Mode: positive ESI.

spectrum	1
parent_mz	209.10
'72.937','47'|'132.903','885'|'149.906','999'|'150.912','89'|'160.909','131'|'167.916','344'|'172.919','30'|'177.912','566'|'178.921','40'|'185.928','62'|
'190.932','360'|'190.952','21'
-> Likely inorganic or metal-containing ion. Confidence 0.80. Retention 19.4 min.

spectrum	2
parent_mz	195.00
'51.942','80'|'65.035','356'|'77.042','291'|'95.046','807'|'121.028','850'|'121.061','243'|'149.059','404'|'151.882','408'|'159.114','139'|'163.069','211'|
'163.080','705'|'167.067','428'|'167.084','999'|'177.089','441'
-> Likely inorganic or metal-containing ion. A better scan would help confirm this. Confidence 0.78. Retention 19.4 min.

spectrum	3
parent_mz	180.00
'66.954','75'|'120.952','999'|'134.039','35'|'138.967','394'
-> Likely inorganic or metal-containing ion. A better scan would help confirm this. Confidence 0.78. Retention 19.4 min.

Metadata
MS platform: ABI Sciex 5600 TripleTOF
Preparation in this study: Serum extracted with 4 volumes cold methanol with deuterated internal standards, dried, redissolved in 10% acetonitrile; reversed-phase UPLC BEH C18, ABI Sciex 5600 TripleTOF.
Run type: standard
This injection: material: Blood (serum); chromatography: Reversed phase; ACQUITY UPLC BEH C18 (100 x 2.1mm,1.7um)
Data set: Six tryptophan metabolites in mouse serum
